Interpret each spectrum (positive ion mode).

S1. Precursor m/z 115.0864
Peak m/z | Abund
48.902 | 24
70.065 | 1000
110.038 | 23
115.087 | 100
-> Ion C5H11N2O+, likely [M+H]+ of C5H10N2O; structure open. Likely class: Carboxylic acids and derivatives. tR 872 s. Energy setting: 50.
Ranked candidates for C5H10N2O [M+H]+: prolinamide, NC(=O)C1CCCN1 (30%) | other (70%)
Fragment ions: 115.087 = precursor | 70.065 = C4H8N+ (CH3NO lost)

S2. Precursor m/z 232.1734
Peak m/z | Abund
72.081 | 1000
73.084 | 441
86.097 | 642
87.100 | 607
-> [M+H]+ of C11H22N2O3; a weak lead is ValylIsoleucine, CCC(C)C(NC(=O)C(N)C(C)C)C(=O)O or something close to it. Likely class: Carboxylic acids and derivatives. What was isolated is the M+1 isotope of that ion. tR 872 s. Energy setting: 50.

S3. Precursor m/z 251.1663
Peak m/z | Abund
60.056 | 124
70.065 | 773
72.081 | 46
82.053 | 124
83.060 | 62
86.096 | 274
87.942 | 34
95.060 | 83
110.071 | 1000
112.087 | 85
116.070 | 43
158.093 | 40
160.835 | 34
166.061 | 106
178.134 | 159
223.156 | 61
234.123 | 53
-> No confident formula. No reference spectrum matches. The spectrum may be mixed. tR 872 s. Energy setting: 50.

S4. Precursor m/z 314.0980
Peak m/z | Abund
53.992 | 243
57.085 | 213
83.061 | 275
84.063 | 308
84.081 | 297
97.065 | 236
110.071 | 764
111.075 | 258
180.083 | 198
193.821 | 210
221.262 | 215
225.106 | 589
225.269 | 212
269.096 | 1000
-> Ion formula C12H16N3O7+; adduct and structure open. This scan alone may not settle the call. Some main peaks are unassigned, so the spectrum may be mixed. tR 873 s. Energy setting: 50.

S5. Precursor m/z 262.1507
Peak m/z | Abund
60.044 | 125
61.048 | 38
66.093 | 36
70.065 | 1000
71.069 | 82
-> Ion formula probably C9H20N5O4+. tR 873 s. Energy setting: 50.
Fragment ions: 70.065 = C4H8N+ | 60.044 = C2H6NO+

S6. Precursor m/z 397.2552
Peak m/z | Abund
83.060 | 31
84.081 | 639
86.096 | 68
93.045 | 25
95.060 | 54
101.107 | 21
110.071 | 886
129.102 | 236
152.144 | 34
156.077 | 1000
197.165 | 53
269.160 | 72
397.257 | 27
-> [M+H]+ of C18H32N6O4; a weak lead is CC(C)CC(NC(=O)C(Cc1cnc[nH]1)NC(=O)C(N)CCCCN)C(=O)O or something close to it. Likely class: Polypeptides. tR 873 s. Energy setting: 50.
Fragment ions: 397.257 = precursor | 269.160 = C12H21N4O3+ | 197.165 = C11H21N2O+ | 156.077 = C6H10N3O2+ | 129.102 = C6H13N2O+ | 110.071 = C5H8N3+ | 95.060 = C5H7N2+ | 86.096 = C5H12N+ | 84.081 = C5H10N+

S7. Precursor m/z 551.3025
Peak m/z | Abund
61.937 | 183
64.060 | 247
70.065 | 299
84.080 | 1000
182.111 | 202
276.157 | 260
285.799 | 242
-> Ion C22H43N6O10+, likely [2M+H]+ of C11H21N3O5; structure open. Likely class: Carboxylic acids and derivatives. This ion alone may not settle the call. tR 873 s. Energy setting: 50.
Fragment ions: 84.080 = C5H10N+ | 70.065 = C4H8N+

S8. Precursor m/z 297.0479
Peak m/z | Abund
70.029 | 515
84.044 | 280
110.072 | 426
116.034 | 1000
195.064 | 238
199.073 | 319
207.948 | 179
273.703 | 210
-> By mass alone: 116.034 C4H6NO3+, 84.044 C4H6NO+, 70.029 C3H4NO+. Possible markers: 84.044 (glutamate or glutamine fragment). No confident formula. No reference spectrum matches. tR 873 s. Energy setting: 50.

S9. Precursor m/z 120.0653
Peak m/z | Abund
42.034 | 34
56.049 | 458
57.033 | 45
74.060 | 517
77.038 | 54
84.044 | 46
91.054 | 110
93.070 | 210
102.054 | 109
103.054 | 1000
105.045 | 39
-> Ion formula C4H10NO3+; adduct and structure open. tR 874 s. Energy setting: 50.

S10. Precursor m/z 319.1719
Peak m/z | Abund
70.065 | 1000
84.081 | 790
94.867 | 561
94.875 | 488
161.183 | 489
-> Ion C11H23N6O5+, likely [M+H]+ of C11H22N6O5; structure open. This scan alone may not settle the call. tR 874 s. Energy setting: 50.
Ranked candidates for C11H22N6O5 [M+H]+: Gly-Ser-Arg, NCC(=O)NC(CO)C(=O)NC(CCCN=C(N)N)C(=O)O (32%) | other (68%)
Fragment ions: 84.081 = C5H10N+ | 70.065 = C4H8N+

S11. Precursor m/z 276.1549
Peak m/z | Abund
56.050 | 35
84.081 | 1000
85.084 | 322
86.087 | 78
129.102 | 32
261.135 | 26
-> [M+H]+ of C11H21N3O5; a weak lead is lysylglutamic acid, NCCCCC(N)C(=O)NC(CCC(=O)O)C(=O)O or something close to it. tR 874 s. Energy setting: 50.
Ranked candidates for C11H21N3O5 [M+H]+: lysylglutamic acid, NCCCCC(N)C(=O)NC(CCC(=O)O)C(=O)O (50%) | gamma-Glutamyllysine, NCCCCC(NC(=O)CCC(N)C(=O)O)C(=O)O (3%) | other (47%)
Fragment ions: 84.081 = C5H10N+

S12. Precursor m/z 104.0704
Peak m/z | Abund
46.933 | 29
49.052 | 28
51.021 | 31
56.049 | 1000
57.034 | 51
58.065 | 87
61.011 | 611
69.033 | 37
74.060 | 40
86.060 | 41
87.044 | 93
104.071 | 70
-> Ion C4H10NO2+, likely [M+H]+ of C4H9NO2; structure open. tR 875 s. Energy setting: 50.
Ranked candidates for C4H9NO2 [M+H]+: (3-aminooxetan-3-yl)methanol, NC1(CO)COC1 (11%) | other (89%)
Fragment ions: 104.071 = precursor | 87.044 = C4H7O2+ (NH3 lost) | 86.060 = C4H8NO+ (H2O lost) | 74.060 = C3H8NO+ (CH2O lost) | 58.065 = C3H8N+ (CH2O2 lost) | 57.034 = C3H5O+ (CH5NO lost) | 56.049 = C3H6N+ (CH4O2 lost)

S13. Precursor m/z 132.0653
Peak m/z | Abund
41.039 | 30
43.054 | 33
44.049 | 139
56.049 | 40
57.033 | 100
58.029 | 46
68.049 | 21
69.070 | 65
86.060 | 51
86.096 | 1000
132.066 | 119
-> Ion formula C5H10NO3+; adduct and structure open. Some main peaks are unassigned, so the spectrum may be mixed. The spectrum may be mixed. tR 875 s. Energy setting: 50.

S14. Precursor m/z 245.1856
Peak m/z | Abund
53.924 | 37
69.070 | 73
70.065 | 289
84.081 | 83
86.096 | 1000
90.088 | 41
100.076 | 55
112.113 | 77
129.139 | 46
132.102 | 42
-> [M+H]+ of C12H24N2O3; a weak lead is H-Leu-Ile-OH, CCC(C)C(NC(=O)C(N)CC(C)C)C(=O)O or something close to it. Likely class: Carboxylic acids and derivatives. tR 875 s. Energy setting: 50.
Fragment ions: 132.102 = C6H14NO2+ | 129.139 = C7H17N2+ | 112.113 = C7H14N+ | 100.076 = C5H10NO+ | 86.096 = C5H12N+ | 84.081 = C5H10N+ | 70.065 = C4H8N+ | 69.070 = C5H9+

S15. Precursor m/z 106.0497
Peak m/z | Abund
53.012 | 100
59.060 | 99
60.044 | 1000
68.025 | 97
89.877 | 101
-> Ion C3H8NO3+, likely [M+H]+ of C3H7NO3; structure open. Likely class: Carboxylic acids and derivatives. tR 875 s. Energy setting: 50.
Ranked candidates for C3H7NO3 [M+H]+: SERINE, NC(CO)C(=O)O (34%) | other (66%)
Fragment ions: 60.044 = C2H6NO+ (CH2O2 lost)

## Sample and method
Species: Escherichia coli
Mass spectrometer: Thermo Orbitrap Exploris 240
Dose: 4x MIC
Time: 2 h
Strain: clinical isolate
Material: culture supernatant
Data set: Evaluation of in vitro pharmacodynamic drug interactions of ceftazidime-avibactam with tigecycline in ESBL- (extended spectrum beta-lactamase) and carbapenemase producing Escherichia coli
